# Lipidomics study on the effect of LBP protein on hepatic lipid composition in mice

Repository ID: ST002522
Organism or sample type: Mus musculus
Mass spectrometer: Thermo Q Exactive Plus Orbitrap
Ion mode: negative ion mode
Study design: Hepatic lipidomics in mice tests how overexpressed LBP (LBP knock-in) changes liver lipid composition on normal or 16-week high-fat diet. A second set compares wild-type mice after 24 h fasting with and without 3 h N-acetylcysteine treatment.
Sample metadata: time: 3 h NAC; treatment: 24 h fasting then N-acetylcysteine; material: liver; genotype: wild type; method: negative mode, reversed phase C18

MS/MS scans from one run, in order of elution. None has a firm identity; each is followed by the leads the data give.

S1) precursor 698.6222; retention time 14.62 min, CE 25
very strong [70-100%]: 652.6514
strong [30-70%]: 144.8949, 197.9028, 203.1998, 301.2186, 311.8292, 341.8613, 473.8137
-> Reads as inorganic or metal-containing ion. Confidence 0.65.

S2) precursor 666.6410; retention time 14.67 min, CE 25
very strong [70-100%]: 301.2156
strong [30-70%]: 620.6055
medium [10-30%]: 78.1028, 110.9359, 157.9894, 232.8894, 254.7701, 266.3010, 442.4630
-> Best ion formula, uncertain: C42H84NO4-.

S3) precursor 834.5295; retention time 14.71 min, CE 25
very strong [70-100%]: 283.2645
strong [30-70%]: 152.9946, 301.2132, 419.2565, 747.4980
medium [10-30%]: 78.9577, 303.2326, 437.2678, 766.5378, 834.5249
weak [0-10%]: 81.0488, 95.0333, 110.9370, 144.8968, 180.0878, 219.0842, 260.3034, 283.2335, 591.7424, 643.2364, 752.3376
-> A weak lead: PS 40:6, C46H78NO10P, [M-H]-. The call may need more than this one scan. Confidence 0.64.

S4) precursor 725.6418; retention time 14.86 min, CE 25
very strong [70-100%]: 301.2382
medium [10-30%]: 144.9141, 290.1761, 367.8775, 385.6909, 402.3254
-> Ranked ion formulas (unconfirmed): C43H85N2O6- 0.28.

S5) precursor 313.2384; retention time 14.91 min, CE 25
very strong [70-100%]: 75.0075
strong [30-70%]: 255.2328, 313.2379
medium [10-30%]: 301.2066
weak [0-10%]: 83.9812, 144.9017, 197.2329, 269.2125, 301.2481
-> Likely formula C18H34O4 ([M-H]-, ion C18H33O4-).

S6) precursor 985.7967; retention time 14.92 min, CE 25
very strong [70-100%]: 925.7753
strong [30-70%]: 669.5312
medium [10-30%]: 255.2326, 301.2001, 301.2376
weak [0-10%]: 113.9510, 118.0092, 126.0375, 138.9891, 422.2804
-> Mass differences fit C2H4O2 to 925.7753. Likely formula C55H109N2O7P ([M+HCOO]-, ion C56H110N2O9P-). Likely class: Sphingolipids. A better scan would help confirm this. Confidence 0.91.
Structure candidates for C55H109N2O7P [M+HCOO]-, most likely first: 8% CCCCCCCCCCCC=CC(OC(=O)CCCCCCCCCCCCCCC)C(COP(=O)([O-])OCC[N+](C)(C)C)NC(=O)CCCCCCCCCCCCCCCCC; 8% CCCCCCCCCCCCCC=CC(OC(=O)CCCCCCCCCCCCCCC)C(COP(=O)([O-])OCC[N+](C)(C)C)NC(=O)CCCCCCCCCCCCCCC; 84% none of these

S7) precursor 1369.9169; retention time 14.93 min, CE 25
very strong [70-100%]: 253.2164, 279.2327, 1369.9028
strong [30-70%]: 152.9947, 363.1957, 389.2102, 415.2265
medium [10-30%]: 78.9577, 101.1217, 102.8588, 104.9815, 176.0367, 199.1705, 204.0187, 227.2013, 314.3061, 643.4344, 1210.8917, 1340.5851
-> Best ion formula, uncertain: C75H135O17P2-. Likely class: Glycerophospholipids. Confidence 0.82.

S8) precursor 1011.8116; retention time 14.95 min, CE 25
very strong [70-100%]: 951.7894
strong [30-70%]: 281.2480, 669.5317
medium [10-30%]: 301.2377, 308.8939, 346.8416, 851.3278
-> Mass differences fit C2H4O2 to 951.7894. Best ion formula, uncertain: C58H112N2O9P-. Confidence 0.66.
Structure candidates for C57H111N2O7P [M+HCOO]-, most likely first: 16% CCCCCCC=CCCCCCCCCCC(=O)OC(C=CCCCCCCCCCCCCC)C(COP(=O)([O-])OCC[N+](C)(C)C)NC(=O)CCCCCCCCCCCCCCC; 8% CCCCCCC=CCCCCCCCCCC(=O)OC(C=CCCCCCCCCCCC)C(COP(=O)([O-])OCC[N+](C)(C)C)NC(=O)CCCCCCCCCCCCCCCCC; 76% none of these

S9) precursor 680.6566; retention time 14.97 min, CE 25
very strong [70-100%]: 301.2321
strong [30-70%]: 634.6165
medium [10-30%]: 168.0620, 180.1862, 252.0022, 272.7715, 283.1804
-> Best ion formula, uncertain: C43H86NO4-. A better scan would help confirm this. Some main peaks are unassigned, so the spectrum may be mixed.

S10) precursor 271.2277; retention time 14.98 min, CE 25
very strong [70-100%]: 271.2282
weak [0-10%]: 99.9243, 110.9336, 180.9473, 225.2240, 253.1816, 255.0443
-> Best ion formula, uncertain: C16H31O3-.

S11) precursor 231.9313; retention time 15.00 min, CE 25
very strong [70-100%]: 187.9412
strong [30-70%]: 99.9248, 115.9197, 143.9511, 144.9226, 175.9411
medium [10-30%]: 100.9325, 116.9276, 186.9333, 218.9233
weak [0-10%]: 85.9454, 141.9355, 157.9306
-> Reads as inorganic or metal-containing ion. Confidence 0.80.

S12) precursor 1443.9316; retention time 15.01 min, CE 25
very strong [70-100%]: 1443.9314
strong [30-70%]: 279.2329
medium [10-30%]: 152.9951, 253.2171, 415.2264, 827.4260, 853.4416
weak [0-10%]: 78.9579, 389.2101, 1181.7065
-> Best ion formula, uncertain: C79H138NaO17P2-. Likely class: Glycerophospholipids. This ion alone may not settle the call. Confidence 0.79.

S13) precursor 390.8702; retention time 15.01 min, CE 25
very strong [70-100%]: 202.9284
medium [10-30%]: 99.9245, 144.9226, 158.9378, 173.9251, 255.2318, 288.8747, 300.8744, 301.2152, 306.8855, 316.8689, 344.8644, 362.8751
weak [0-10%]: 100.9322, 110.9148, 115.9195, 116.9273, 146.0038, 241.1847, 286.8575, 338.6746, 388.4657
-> Reads as inorganic or metal-containing ion. Confidence 0.80.

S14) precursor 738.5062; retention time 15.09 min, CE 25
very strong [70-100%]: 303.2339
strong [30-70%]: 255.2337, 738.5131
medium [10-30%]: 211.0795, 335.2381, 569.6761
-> Likely formula C41H74NO8P ([M-H]-, ion C41H73NO8P-). Likely class: Glycerophospholipids. A better scan would help confirm this. Confidence 0.80.

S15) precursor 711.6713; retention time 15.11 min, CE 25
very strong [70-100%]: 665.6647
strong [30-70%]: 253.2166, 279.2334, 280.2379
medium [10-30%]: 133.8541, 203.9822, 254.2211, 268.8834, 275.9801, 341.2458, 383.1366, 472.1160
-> Mass differences fit CH2O2 to 665.6647. Ion formula C44H88NO5-; adduct and structure open. What was isolated is the M+1 isotope of that ion.

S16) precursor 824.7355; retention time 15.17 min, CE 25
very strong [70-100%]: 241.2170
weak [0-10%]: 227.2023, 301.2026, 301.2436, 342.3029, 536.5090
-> Likely formula C49H97NO5 ([M+HCOO]-, ion C50H98NO7-). Confidence 0.98.
Structure candidates for C49H97NO5 [M+HCOO]-, most likely first: 19% CCCCCCCCCCCCCCCC(O)C(CO)NC(=O)CC(CCCCCCCCCCCCC)OC(=O)CCCCCCCCCCCCCC; 13% CCCCCCCCCCCCCCCCC(O)C(CO)NC(=O)CC(CCCCCCCCCCCC)OC(=O)CCCCCCCCCCCCCC; 10% CCCCCCCCCCCCCCCC(CC(=O)NC(CO)C(O)CCCCCCCCCCCCC)OC(=O)CCCCCCCCCCCCCC; 5% CCCCCCCCCCCCCCCCC(CC(=O)NC(CO)C(O)CCCCCCCCCCCC)OC(=O)CCCCCCCCCCCCCC; 4% CCCCCCCCCCCCCCCCCC(O)C(CO)NC(=O)CC(CCCCCCCCCCC)OC(=O)CCCCCCCCCCCCCC; 49% none of these

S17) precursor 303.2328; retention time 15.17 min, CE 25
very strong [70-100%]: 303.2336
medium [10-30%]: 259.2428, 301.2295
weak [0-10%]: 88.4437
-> Mass differences fit CO2 to 259.2428. Best ion formula, uncertain: C20H31O2-. A better scan would help confirm this.

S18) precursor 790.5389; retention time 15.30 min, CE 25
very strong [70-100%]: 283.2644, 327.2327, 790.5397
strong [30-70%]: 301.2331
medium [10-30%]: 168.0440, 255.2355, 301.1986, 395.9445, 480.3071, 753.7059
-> Likely formula C45H78NO8P ([M-H]-, ion C45H77NO8P-). Likely class: Glycerophospholipids. A better scan would help confirm this. Confidence 0.93.

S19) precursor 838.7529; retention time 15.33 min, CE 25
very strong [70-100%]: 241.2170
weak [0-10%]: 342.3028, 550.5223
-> Likely formula C50H99NO5 ([M+HCOO]-, ion C51H100NO7-). Likely class: Fatty Acyls. Confidence 0.98.
Structure candidates for C50H99NO5 [M+HCOO]-, most likely first: 19% CCCCCCCCCCCCCCCC(O)C(CO)NC(=O)CC(CCCCCCCCCCCCCC)OC(=O)CCCCCCCCCCCCCC; 6% CCCCCCCCCCCCCCCC(CC(=O)NC(CO)C(O)CCCCCCCCCCCCCC)OC(=O)CCCCCCCCCCCCCC; 6% CCCCCCCCCCCCCCCCC(O)C(CO)NC(=O)CC(CCCCCCCCCCCCC)OC(=O)CCCCCCCCCCCCCC; 69% none of these

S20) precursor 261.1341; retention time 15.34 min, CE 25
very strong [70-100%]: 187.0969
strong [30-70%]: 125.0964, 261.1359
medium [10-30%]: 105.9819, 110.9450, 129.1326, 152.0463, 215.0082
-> Best ion formula, uncertain: C12H21O6-. Likely class: Hydroxy acids and derivatives. Confidence 0.74.

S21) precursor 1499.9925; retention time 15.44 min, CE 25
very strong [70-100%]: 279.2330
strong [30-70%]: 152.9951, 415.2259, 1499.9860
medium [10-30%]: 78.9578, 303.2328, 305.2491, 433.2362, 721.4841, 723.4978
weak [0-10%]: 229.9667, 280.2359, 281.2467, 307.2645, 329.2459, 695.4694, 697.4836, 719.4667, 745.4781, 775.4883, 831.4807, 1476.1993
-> Best ion formula, uncertain: C85H145O17P2-. A better scan would help confirm this. Confidence 0.70.

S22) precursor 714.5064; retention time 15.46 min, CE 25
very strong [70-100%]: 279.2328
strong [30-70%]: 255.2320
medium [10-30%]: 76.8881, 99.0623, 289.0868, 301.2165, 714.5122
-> Likely formula C39H74NO8P ([M-H]-, ion C39H73NO8P-). Likely class: Glycerophospholipids. Confidence 0.96.
